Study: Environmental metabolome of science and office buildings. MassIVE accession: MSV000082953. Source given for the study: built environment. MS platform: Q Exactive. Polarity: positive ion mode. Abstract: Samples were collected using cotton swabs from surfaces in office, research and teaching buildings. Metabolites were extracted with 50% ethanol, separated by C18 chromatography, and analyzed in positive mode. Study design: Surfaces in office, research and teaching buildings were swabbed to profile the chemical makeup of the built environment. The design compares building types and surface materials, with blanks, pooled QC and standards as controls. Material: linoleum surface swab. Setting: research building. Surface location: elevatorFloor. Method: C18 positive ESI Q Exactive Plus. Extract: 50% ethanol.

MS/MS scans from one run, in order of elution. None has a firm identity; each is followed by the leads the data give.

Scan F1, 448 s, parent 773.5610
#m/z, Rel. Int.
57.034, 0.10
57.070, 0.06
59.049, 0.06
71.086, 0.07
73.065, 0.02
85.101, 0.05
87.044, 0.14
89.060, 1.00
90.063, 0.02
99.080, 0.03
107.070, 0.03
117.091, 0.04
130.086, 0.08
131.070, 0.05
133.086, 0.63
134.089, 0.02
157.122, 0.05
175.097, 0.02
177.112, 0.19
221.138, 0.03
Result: Tentative composition C39H81O14+. This ion alone may not settle the call.

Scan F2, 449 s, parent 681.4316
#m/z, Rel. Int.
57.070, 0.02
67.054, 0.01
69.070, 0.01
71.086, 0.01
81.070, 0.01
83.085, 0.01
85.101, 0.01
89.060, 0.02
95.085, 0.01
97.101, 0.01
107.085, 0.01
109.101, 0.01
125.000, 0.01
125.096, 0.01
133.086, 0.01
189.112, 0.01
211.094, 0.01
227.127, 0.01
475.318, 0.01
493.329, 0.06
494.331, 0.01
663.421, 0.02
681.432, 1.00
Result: Mass differences fit H2O to 663.421. By mass alone: 95.085 C7H11+, 89.060 C4H9O2+, 85.101 C6H13+, 71.086 C5H11+, 57.070 C4H9+. Tentative formulas, best first: C39H62NaO8+ (95% of fragment height).

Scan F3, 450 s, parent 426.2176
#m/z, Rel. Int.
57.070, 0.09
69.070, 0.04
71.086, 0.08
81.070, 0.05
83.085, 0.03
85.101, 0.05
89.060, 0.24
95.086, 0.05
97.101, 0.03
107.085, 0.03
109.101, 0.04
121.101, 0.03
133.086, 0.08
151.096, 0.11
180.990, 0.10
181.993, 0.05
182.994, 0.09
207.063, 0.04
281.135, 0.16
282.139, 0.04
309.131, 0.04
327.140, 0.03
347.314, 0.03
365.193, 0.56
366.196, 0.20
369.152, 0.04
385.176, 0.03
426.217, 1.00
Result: By mass alone: 151.096 C6H15O4+, 133.086 C6H13O3+, 89.060 C4H9O2+, 71.086 C5H11+, 57.070 C4H9+.

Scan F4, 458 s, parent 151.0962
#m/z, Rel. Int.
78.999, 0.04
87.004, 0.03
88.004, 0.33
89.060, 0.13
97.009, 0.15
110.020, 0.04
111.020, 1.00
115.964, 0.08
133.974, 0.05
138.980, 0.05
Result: Tentative composition C6H15O4+. Much of the strong signal is not assigned to this ion.

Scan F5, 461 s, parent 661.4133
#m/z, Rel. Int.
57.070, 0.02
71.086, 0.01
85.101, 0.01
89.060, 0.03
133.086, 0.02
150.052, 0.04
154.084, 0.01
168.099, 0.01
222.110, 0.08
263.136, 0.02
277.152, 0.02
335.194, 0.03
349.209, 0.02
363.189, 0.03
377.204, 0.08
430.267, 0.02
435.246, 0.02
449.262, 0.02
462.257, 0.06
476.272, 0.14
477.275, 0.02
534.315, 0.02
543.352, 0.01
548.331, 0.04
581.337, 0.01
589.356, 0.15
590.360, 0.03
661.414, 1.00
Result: C33H58N4NaO8+; most likely C33H58N4O8 as [M+Na]+. No structure assigned. Likely class: Peptidomimetics.
Chance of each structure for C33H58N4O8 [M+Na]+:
- Sporidesmolide-I, CC(C)CC1N=C(O)C(C(C)C)N=C(O)C(C(C)C)OC(=O)C(CC(C)C)N(C)C(=O)C(C(C)C)N=C(O)C(C(C)C)OC1=O, p=0.16
- CC(C)CC1NC(=O)C(C(C)C)NC(=O)CC(C)COC(=O)C(CC(C)C)N(C)C(=O)C(C(C)C)NC(=O)C(C(C)C)OC1=O, p=0.14
- something else, p=0.70

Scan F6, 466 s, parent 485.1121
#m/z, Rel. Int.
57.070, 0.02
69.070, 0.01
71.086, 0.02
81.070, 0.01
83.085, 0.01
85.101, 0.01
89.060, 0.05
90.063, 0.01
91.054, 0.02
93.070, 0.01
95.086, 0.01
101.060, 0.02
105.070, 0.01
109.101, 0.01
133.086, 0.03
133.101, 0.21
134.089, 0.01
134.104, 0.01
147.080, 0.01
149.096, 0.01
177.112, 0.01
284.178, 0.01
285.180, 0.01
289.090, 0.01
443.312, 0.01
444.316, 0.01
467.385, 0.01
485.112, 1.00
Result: Tentative composition C23H21F3N2NaO3S+. This ion alone may not settle the call.

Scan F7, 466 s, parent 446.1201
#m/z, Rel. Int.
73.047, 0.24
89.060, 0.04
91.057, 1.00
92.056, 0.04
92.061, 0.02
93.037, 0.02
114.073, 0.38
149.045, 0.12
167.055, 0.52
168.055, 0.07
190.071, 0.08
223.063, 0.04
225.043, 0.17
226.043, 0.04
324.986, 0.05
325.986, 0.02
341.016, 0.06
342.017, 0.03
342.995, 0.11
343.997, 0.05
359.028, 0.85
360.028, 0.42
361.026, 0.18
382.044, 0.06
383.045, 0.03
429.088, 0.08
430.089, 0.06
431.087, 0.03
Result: Likely siloxane background ion.

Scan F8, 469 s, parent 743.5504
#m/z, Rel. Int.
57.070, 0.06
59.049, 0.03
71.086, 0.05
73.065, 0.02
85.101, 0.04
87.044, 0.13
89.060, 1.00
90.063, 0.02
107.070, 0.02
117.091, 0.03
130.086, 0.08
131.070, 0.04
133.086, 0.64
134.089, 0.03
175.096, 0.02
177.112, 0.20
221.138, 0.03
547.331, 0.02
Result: [M+H]+ of C38H78O13; a weak lead is CCCCCCCCCCCCCCOCCOCCOCCOCCOCCOCCOCCOCCOCCOCCOCCOCCO or something close to it. Likely class: Organooxygen compounds.
Chance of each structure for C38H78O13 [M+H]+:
- CCCCCCCCCCCCCCOCCOCCOCCOCCOCCOCCOCCOCCOCCOCCOCCOCCO, p=0.54
- something else, p=0.46

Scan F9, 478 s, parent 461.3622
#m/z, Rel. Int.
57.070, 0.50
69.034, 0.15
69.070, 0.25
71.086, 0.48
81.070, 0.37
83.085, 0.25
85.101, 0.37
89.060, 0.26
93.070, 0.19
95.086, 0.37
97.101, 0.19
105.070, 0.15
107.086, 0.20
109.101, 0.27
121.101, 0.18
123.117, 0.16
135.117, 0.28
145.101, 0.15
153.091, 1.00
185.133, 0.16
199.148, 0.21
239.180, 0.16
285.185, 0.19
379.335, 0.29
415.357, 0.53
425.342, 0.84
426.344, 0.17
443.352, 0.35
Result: Mass differences fit H2O to 443.352, 2 H2O to 425.342, CH2O2 to 415.357. C29H49O4+; most likely C29H48O4 as [M+H]+. No structure assigned. Likely class: Steroids and steroid derivatives.

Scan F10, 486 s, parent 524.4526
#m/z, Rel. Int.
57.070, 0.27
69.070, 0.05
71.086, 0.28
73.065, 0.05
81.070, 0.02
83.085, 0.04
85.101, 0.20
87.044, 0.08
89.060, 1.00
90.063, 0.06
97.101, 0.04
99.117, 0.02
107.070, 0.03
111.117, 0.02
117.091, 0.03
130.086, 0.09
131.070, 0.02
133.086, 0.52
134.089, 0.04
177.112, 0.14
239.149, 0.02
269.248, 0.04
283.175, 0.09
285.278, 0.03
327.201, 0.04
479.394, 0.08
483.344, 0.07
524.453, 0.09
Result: [M+NH4]+ of C28H58O7; a weak lead is CCCCCCCCCCCCCCCCOCCOCCOCCOCCOCCOCCO or something close to it. Likely class: Organooxygen compounds.
Chance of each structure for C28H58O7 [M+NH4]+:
- CCCCCCCCCCCCCCCCOCCOCCOCCOCCOCCOCCO, p=0.64
- something else, p=0.36

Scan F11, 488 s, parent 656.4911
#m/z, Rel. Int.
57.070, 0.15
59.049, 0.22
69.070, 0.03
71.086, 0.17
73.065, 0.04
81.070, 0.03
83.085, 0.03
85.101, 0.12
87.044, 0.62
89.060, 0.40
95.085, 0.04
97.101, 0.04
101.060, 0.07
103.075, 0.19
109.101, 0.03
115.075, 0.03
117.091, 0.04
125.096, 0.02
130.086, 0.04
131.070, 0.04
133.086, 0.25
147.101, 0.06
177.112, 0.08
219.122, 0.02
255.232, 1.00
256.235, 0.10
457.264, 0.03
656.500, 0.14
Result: Tentative composition C33H70NO11+. A better scan would help confirm this.
Chance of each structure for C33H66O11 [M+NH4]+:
- CCCCCCCCCCCCCC(=O)OCCOCCOCCOCCOCCOCCOCCOCCOCCOC (in silico), p=0.11
- something else, p=0.89

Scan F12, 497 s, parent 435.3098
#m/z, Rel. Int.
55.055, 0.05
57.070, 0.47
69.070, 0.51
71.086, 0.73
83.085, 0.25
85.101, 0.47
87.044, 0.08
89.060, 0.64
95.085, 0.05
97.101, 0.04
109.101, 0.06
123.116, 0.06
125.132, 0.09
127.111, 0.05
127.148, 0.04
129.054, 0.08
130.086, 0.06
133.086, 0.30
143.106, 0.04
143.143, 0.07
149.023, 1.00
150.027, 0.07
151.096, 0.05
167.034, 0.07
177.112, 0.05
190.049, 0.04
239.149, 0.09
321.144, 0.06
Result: Tentative composition C26H43O5+. This ion alone may not settle the call.

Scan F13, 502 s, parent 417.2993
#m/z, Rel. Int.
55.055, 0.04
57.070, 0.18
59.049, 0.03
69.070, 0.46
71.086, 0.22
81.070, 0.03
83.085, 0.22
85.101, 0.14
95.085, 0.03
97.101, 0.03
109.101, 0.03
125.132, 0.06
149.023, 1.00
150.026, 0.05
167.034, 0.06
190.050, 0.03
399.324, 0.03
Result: Tentative composition C26H41O4+.

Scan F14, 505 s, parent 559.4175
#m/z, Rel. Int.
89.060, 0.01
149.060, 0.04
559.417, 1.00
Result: [M+Na]+ of C29H60O8; a weak lead is CCCCCCCCCCCCCCCOCCOCCOCCOCCOCCOCCOCCO or something close to it. Likely class: Organooxygen compounds. This ion alone may not settle the call.

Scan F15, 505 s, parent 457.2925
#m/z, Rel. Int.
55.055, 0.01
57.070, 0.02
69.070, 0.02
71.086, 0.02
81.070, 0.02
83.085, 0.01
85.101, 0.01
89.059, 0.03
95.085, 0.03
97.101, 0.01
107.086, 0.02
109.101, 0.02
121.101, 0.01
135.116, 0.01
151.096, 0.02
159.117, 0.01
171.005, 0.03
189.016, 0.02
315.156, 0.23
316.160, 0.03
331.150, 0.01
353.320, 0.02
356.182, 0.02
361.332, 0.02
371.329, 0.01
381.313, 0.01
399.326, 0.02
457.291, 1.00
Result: C26H42NaO5+; most likely C26H42O5 as [M+Na]+. No structure assigned.

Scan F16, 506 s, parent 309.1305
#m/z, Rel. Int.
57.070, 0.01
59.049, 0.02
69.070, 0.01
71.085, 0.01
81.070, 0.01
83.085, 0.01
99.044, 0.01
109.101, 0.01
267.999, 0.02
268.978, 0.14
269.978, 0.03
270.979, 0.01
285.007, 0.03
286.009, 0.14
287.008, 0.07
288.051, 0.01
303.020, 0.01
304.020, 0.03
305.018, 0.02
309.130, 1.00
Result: Tentative composition C14H22NaO6+. This ion alone may not settle the call.

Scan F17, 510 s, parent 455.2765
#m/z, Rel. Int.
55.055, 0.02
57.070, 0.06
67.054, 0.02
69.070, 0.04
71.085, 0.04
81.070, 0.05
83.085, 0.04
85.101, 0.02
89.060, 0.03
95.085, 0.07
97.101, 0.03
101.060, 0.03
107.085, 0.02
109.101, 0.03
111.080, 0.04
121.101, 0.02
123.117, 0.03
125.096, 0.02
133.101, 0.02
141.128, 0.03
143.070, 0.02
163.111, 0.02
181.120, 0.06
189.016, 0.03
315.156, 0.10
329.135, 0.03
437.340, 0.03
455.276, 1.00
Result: C26H40NaO5+; most likely C26H40O5 as [M+Na]+. No structure assigned.

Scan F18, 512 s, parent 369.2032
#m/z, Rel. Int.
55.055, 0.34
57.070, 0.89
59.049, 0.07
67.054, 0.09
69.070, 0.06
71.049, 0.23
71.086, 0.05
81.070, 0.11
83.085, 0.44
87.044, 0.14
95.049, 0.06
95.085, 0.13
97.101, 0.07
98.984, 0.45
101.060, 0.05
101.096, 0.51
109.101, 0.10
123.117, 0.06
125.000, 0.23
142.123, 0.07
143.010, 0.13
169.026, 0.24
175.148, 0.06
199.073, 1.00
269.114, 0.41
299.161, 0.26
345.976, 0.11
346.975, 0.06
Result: By mass alone: 101.096 C6H13O+, 83.085 C6H11+, 71.049 C4H7O+, 57.070 C4H9+, 55.055 C4H7+. Tentative formulas, best first: C16H34O7P+ (94% of fragment height); C21H30NaO4+ (94% of fragment height).

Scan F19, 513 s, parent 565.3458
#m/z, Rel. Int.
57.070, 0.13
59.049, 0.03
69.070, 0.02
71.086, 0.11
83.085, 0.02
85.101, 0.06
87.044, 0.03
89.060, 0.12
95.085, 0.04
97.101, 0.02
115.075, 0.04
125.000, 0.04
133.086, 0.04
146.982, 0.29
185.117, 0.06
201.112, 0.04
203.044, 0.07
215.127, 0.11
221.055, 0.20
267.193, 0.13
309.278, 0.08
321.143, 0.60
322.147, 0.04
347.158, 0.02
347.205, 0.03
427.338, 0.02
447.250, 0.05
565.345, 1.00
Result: By mass alone: 133.086 C6H13O3+, 89.060 C4H9O2+, 85.101 C6H13+, 71.086 C5H11+, 57.070 C4H9+.
